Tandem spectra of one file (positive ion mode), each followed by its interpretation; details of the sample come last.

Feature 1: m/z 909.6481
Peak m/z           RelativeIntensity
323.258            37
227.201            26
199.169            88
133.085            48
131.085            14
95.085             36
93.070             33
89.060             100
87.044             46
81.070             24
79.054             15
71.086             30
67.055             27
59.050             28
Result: Likely formula C46H94O15 ([M+Na]+, ion C46H94NaO15+). This ion alone may not settle the call. Estimated probability 0.87. tR 8.8 min.
Assigned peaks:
- 59.050 C3H7O+
- 67.055 C5H7+
- 71.086 C5H11+
- 79.054 C6H7+
- 81.070 C6H9+
- 87.044 C4H7O2+
- 89.060 C4H9O2+
- 93.070 C7H9+
- 95.085 C7H11+
- 131.085 C10H11+
- 199.169 C12H23O2+
- 227.201 C14H27O2+
- 323.258 C20H35O3+

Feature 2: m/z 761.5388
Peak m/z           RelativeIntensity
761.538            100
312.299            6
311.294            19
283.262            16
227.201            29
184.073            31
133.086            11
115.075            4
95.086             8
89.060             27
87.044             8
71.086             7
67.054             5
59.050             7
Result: By mass alone: 95.086 C7H11+, 89.060 C4H9O2+, 87.044 C4H7O2+, 71.086 C5H11+, 67.054 C5H7+, 59.050 C3H7O+. No formula scored well. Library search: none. tR 8.8 min.

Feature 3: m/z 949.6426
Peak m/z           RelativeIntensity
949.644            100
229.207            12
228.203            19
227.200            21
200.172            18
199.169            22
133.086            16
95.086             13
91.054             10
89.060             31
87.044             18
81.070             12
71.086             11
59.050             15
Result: Likely formula C48H94O16 ([M+Na]+, ion C48H94NaO16+). This ion alone may not settle the call. Estimated probability 0.82. tR 8.8 min.
Assigned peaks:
- 59.050 C3H7O+
- 71.086 C5H11+
- 81.070 C6H9+
- 87.044 C4H7O2+
- 89.060 C4H9O2+
- 91.054 C7H7+
- 95.086 C7H11+
- 199.169 C12H23O2+
- 227.200 C14H27O2+
- 949.644 C48H94NaO16+ precursor

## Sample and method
Sample origin: Homo sapiens
Mass spectrometer: Q Exactive
Study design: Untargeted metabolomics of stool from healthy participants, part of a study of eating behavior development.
Extract: ethanol-water (9:1)
Method: C18 RP-UHPLC, Q Exactive, positive mode
Clinical group: healthy
Material: stool
Data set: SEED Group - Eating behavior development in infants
Tags: Metabolomics
